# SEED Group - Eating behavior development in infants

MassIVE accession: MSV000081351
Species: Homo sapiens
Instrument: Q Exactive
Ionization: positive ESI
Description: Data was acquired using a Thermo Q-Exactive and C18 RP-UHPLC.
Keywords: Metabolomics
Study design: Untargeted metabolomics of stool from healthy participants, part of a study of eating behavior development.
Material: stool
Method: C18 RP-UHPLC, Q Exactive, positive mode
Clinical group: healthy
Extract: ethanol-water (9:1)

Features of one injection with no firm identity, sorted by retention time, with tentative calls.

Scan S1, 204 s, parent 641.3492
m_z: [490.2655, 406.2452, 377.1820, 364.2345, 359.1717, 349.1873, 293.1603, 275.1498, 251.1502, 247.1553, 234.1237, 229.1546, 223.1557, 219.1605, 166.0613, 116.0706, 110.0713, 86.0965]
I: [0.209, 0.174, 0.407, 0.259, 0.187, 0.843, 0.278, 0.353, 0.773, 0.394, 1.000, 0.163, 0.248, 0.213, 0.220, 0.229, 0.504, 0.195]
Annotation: Fragments with one fitting formula: 116.0706 C5H10NO2+, 86.0965 C5H12N+. Often a marker: 86.0965 (leucine or isoleucine immonium); isomers are possible.

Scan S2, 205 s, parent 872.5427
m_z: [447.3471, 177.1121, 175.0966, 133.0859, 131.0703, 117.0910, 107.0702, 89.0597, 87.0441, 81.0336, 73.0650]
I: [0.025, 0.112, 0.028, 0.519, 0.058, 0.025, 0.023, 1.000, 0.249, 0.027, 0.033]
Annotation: Likely OCCOCCOCCOCCOCCOCCOCCOCCOCCOCCOCCOCCOCCOCCOCCOCCOCCOCCOCCO (C38H78O20, [M+NH4]+). Class: Organooxygen compounds. Confidence 0.73.
Peak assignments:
- 87.0441: C4H7O2+
- 89.0597: C4H9O2+
- 131.0703: C6H11O3+
- 177.1121: C8H17O4+
Possible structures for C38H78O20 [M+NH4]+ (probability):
- OCCOCCOCCOCCOCCOCCOCCOCCOCCOCCOCCOCCOCCOCCOCCOCCOCCOCCOCCO, p=0.73
- other, p=0.27

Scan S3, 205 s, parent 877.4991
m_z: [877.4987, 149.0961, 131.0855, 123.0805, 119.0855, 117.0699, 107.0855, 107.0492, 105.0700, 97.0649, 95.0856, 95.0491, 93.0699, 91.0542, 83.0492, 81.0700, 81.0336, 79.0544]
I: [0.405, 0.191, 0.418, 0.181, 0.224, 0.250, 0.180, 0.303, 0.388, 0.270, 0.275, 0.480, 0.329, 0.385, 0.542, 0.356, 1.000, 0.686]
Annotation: [M+Na]+ of C38H78O20; best candidate, uncertain: OCCOCCOCCOCCOCCOCCOCCOCCOCCOCCOCCOCCOCCOCCOCCOCCOCCOCCOCCO. Class: Organooxygen compounds. This ion alone may not settle the call. Confidence 0.67.
Peak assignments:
- 79.0544: C6H7+
- 81.0336: C5H5O+
- 81.0700: C6H9+
- 83.0492: C5H7O+
- 91.0542: C7H7+
- 93.0699: C7H9+
- 95.0491: C6H7O+
- 95.0856: C7H11+
- 97.0649: C6H9O+
- 105.0700: C8H9+
- 107.0492: C7H7O+
- 107.0855: C8H11+
- 117.0699: C9H9+
- 119.0855: C9H11+
- 123.0805: C8H11O+
- 131.0855: C10H11+
- 149.0961: C10H13O+
- 877.4987: C38H78NaO20+ (precursor)

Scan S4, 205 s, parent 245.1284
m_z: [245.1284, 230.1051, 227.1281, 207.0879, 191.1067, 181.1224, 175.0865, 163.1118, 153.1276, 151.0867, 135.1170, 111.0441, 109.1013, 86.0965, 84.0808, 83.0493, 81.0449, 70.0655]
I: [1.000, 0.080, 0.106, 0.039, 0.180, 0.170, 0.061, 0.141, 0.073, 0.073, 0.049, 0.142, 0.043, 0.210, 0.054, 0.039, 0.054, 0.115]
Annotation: Candidate ion formulas, none certain: C14H17N2O2+ (score 0.56, explains 87%). Assuming C14H17N2O2+: fragments: 191.1067 C12H15O2+, 175.0865 C10H11N2O+, 163.1118 C11H15O+, 151.0867 C8H11N2O+, 135.1170 C10H15+, 111.0441 C6H7O2+, 109.1013 C8H13+, 86.0965 C5H12N+, 84.0808 C5H10N+, 83.0493 C5H7O+, 81.0449 C4H5N2+, 70.0655 C4H8N+.

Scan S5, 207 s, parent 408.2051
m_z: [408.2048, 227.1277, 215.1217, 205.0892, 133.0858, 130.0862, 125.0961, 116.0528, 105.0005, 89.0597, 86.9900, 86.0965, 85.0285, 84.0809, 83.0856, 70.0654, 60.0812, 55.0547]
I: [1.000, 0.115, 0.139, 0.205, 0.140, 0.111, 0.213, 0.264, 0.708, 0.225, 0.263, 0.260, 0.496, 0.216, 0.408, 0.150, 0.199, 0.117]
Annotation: Fragments with one fitting formula: 130.0862 C6H12NO2+, 125.0961 C8H13O+, 89.0597 C4H9O2+, 86.0965 C5H12N+, 85.0285 C4H5O2+, 84.0809 C5H10N+, 83.0856 C6H11+, 70.0654 C4H8N+, 60.0812 C3H10N+, 55.0547 C4H7+. Often a marker: 89.0597 (polyethylene glycol unit), 86.0965 (leucine or isoleucine immonium), 85.0285 (the acylcarnitine marker); isomers are possible. Candidate ion formulas, none certain: C18H34NO7S+ (score 0.20, explains 89%).

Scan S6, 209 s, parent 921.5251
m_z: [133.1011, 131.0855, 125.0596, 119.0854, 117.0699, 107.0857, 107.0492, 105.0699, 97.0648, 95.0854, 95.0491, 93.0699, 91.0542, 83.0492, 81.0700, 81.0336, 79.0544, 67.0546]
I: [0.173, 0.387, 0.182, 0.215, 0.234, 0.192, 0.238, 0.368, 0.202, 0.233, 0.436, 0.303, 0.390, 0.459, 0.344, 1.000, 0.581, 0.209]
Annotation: [M+Na]+ of C40H82O21; best candidate, uncertain: OCCOCCOCCOCCOCCOCCOCCOCCOCCOCCOCCOCCOCCOCCOCCOCCOCCOCCOCCOCCO. A better scan would help confirm this. Confidence 0.60.
Peak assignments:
- 67.0546: C5H7+
- 79.0544: C6H7+
- 81.0336: C5H5O+
- 81.0700: C6H9+
- 83.0492: C5H7O+
- 91.0542: C7H7+
- 93.0699: C7H9+
- 95.0491: C6H7O+
- 95.0854: C7H11+
- 97.0648: C6H9O+
- 105.0699: C8H9+
- 107.0492: C7H7O+
- 107.0857: C8H11+
- 117.0699: C9H9+
- 119.0854: C9H11+
- 125.0596: C7H9O2+
- 131.0855: C10H11+
Possible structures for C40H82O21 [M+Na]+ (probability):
- OCCOCCOCCOCCOCCOCCOCCOCCOCCOCCOCCOCCOCCOCCOCCOCCOCCOCCOCCOCCO, p=0.60
- other, p=0.40

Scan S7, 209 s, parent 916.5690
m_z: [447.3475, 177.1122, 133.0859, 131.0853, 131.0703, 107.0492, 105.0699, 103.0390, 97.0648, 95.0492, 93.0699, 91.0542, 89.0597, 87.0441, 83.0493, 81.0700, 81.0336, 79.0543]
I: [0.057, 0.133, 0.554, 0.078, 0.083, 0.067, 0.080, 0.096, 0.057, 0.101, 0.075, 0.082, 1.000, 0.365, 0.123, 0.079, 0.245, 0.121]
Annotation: Likely OCCOCCOCCOCCOCCOCCOCCOCCOCCOCCOCCOCCOCCOCCOCCOCCOCCOCCOCCOCCO (C40H82O21, [M+NH4]+). A better scan would help confirm this. Confidence 0.71.
Peak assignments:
- 79.0543: C6H7+
- 81.0336: C5H5O+
- 81.0700: C6H9+
- 83.0493: C5H7O+
- 87.0441: C4H7O2+
- 89.0597: C4H9O2+
- 91.0542: C7H7+
- 93.0699: C7H9+
- 95.0492: C6H7O+
- 97.0648: C6H9O+
- 103.0390: C4H7O3+
- 105.0699: C8H9+
- 107.0492: C7H7O+
- 131.0703: C6H11O3+
- 131.0853: C10H11+
- 177.1122: C8H17O4+
- 447.3475: C28H47O4+
Possible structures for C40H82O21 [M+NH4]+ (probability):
- OCCOCCOCCOCCOCCOCCOCCOCCOCCOCCOCCOCCOCCOCCOCCOCCOCCOCCOCCOCCO, p=0.71
- other, p=0.29

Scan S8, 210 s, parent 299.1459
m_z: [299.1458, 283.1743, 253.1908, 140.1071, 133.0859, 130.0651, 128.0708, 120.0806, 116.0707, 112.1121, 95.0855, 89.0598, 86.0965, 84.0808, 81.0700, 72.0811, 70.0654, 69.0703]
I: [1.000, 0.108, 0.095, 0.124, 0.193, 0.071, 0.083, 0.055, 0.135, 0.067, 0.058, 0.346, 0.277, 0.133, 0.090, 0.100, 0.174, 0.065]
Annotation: Fragments with one fitting formula: 130.0651 C9H8N+, 120.0806 C8H10N+, 116.0707 C5H10NO2+, 95.0855 C7H11+, 89.0598 C4H9O2+, 86.0965 C5H12N+, 84.0808 C5H10N+, 81.0700 C6H9+, 72.0811 C4H10N+, 70.0654 C4H8N+, 69.0703 C5H9+. Often a marker: 130.0651 (indole methylene), 120.0806 (phenylalanine immonium), 89.0598 (polyethylene glycol unit); isomers are possible.
